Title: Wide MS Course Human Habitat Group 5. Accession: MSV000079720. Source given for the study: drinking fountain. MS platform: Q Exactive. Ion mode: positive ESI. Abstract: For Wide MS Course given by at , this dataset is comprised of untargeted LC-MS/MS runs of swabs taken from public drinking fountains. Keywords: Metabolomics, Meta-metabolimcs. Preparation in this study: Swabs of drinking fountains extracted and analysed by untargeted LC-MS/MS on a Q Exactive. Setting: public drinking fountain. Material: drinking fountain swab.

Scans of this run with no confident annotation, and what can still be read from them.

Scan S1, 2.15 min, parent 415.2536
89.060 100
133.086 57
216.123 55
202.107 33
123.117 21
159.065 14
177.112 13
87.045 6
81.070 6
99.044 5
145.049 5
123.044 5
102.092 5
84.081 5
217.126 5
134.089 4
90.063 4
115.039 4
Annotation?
[M+H]+ of C18H38O10, probably Nonaethylene glycol, OCCOCCOCCOCCOCCOCCOCCOCCOCCO. Class: Organooxygen compounds.
Chance of each structure for C18H38O10 [M+H]+: Nonaethylene glycol, OCCOCCOCCOCCOCCOCCOCCOCCOCCO: 86% | not listed: 14%
Fragment ions: 81.070: C6H9+ | 87.045: C4H7O2+ | 89.060: C4H9O2+ from *CCOCCO | 99.044: C5H7O2+ | 115.039: C5H7O3+ | 123.044: C7H7O2+ | 123.117: C9H15+ | 133.086: C6H13O3+ from *CCOCCOCCO | 145.049: C6H9O4+ | 159.065: C7H11O4+ | 177.112: C8H17O4+ from *CCOCCOCCOCCO

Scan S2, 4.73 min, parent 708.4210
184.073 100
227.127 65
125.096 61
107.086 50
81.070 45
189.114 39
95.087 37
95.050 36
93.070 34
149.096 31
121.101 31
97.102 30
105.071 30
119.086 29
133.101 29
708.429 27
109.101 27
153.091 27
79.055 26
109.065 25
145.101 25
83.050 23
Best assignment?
Low-mass fragments fit 149.096 C10H13O+, 145.101 C11H13+, 133.101 C10H13+, 119.086 C9H11+, 109.101 C8H13+, 109.065 C7H9O+, 107.086 C8H11+, 97.102 C7H13+, 95.050 C6H7O+, 93.070 C7H9+, 83.050 C5H7O+, 81.070 C6H9+, 79.055 C6H7+. No formula scored well. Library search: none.

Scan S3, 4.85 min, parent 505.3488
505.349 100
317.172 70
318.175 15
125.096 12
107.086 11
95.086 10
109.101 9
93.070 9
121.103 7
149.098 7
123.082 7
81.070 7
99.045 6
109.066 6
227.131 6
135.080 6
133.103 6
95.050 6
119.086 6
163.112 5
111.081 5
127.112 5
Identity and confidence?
Low-mass fragments fit 163.112 C11H15O+, 127.112 C8H15O+, 119.086 C9H11+, 111.081 C7H11O+, 109.101 C8H13+, 107.086 C8H11+, 95.086 C7H11+, 95.050 C6H7O+, 93.070 C7H9+, 81.070 C6H9+. No formula scored well. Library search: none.

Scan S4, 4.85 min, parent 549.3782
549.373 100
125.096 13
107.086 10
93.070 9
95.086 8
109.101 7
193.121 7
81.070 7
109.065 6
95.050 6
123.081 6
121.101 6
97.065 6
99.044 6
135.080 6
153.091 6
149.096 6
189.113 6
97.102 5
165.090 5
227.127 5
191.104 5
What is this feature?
Low-mass fragments fit 149.096 C10H13O+, 109.101 C8H13+, 109.065 C7H9O+, 107.086 C8H11+, 99.044 C5H7O2+, 97.102 C7H13+, 97.065 C6H9O+, 95.086 C7H11+, 95.050 C6H7O+, 93.070 C7H9+, 81.070 C6H9+. No formula scored well. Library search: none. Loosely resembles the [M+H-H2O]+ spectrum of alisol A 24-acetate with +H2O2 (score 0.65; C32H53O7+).

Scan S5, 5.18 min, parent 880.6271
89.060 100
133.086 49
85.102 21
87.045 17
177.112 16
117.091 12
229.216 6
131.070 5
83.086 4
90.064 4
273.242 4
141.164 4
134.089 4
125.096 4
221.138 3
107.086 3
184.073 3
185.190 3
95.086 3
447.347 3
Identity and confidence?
Low-mass fragments fit 133.086 C6H13O3+, 117.091 C6H13O2+, 89.060 C4H9O2+, 87.045 C4H7O2+, 85.102 C6H13+. Possible markers: 133.086 (polyethylene glycol unit), 89.060 (polyethylene glycol unit). No formula scored well. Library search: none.

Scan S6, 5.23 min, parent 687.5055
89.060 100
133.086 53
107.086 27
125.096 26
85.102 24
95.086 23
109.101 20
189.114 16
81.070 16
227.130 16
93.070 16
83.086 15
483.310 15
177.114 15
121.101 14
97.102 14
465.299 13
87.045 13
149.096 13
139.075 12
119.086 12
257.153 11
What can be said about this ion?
Low-mass fragments fit 149.096 C10H13O+, 133.086 C6H13O3+, 119.086 C9H11+, 109.101 C8H13+, 107.086 C8H11+, 97.102 C7H13+, 95.086 C7H11+, 93.070 C7H9+, 89.060 C4H9O2+, 87.045 C4H7O2+, 85.102 C6H13+, 83.086 C6H11+, 81.070 C6H9+. Possible markers: 133.086 (polyethylene glycol unit), 89.060 (polyethylene glycol unit). No formula scored well. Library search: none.

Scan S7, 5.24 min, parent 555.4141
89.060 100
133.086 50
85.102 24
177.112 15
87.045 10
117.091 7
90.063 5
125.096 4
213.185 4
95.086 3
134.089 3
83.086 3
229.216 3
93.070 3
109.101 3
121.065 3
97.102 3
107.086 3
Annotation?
Low-mass fragments fit 133.086 C6H13O3+, 117.091 C6H13O2+, 89.060 C4H9O2+, 87.045 C4H7O2+, 85.102 C6H13+. Possible markers: 133.086 (polyethylene glycol unit), 89.060 (polyethylene glycol unit). No formula scored well. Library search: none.

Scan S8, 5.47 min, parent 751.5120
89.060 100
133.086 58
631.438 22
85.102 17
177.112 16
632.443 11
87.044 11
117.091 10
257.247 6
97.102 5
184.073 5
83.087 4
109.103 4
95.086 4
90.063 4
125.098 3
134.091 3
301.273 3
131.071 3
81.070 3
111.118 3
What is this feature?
Low-mass fragments fit 133.086 C6H13O3+, 117.091 C6H13O2+, 89.060 C4H9O2+, 87.044 C4H7O2+, 85.102 C6H13+. Possible markers: 133.086 (polyethylene glycol unit), 89.060 (polyethylene glycol unit). No formula scored well. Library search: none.

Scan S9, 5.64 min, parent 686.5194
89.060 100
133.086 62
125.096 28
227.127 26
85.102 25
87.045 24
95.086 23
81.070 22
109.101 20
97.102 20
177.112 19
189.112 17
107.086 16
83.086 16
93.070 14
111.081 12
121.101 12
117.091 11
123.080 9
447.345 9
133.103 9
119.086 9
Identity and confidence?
Ranked ion formulas (unconfirmed): C38H72NO9+ (score 0.78, explains 97%). If right, neutral C38H71NO9, [M+H]+. Under C38H72NO9+: fragment formulas: 227.127 C12H19O4+, 189.112 C9H17O4+, 119.086 C9H11+, 117.091 C6H13O2+, 111.081 C7H11O+, 109.101 C8H13+, 107.086 C8H11+, 97.102 C7H13+, 95.086 C7H11+, 93.070 C7H9+, 87.045 C4H7O2+, 85.102 C6H13+, 83.086 C6H11+, 81.070 C6H9+. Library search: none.

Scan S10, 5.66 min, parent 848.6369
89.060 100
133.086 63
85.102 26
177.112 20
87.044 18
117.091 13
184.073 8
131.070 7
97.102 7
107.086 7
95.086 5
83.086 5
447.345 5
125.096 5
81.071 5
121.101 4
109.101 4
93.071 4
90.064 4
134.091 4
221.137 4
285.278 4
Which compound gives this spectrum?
Low-mass fragments fit 133.086 C6H13O3+, 131.070 C6H11O3+, 117.091 C6H13O2+, 107.086 C8H11+, 97.102 C7H13+, 95.086 C7H11+, 89.060 C4H9O2+, 87.044 C4H7O2+, 85.102 C6H13+, 83.086 C6H11+. Possible markers: 133.086 (polyethylene glycol unit), 89.060 (polyethylene glycol unit). No formula scored well. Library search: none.

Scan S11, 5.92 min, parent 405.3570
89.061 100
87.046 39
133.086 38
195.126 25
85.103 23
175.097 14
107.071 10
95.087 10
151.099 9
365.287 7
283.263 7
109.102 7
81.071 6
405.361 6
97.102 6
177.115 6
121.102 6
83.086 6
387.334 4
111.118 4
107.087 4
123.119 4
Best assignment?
The ion is C23H49O5+. Another ion of the same compound would help confirm this.

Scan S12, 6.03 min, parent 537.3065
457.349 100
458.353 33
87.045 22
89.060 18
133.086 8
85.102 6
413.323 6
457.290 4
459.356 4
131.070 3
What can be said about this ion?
[M+Na]+ of C24H50O9S; probably CCCCCCCCCCCCCCOCCOCCOCCOCCOCCOS(=O)(=O)O or a near isomer. Class: Organic sulfuric acids and derivatives.
Chance of each structure for C24H50O9S [M+Na]+: CCCCCCCCCCCCCCOCCOCCOCCOCCOCCOS(=O)(=O)O: 71% | not listed: 29%
Fragment ions: 85.102: C6H13+ | 87.045: C4H7O2+ | 89.060: C4H9O2+ | 133.086: C6H13O3+ | 413.323: C22H46NaO5+ | 457.349: C24H50NaO6+

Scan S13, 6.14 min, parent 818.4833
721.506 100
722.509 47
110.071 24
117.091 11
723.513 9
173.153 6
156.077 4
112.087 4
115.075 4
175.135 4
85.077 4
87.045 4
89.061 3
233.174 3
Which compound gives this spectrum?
Low-mass fragments fit 173.153 C10H21O2+, 117.091 C6H13O2+, 110.071 C5H8N3+. Possible markers: 110.071 (histidine immonium). No formula scored well. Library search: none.

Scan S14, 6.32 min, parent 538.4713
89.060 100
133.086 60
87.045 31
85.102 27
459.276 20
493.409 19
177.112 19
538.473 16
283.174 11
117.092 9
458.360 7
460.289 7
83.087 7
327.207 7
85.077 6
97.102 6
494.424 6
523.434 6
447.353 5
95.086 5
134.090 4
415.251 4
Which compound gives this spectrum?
Low-mass fragments fit 133.086 C6H13O3+, 89.060 C4H9O2+, 87.045 C4H7O2+, 85.102 C6H13+. Possible markers: 133.086 (polyethylene glycol unit), 89.060 (polyethylene glycol unit). No formula scored well. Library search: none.

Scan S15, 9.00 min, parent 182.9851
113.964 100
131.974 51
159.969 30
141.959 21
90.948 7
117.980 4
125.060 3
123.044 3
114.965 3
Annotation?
Likely inorganic or metal-containing ion.

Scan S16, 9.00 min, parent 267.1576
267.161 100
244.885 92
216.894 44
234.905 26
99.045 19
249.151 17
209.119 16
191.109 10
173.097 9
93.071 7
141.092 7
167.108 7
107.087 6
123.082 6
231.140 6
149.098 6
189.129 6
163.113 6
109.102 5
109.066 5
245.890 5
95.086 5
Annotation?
Low-mass fragments fit 141.092 C8H13O2+, 109.102 C8H13+. No formula scored well. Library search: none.
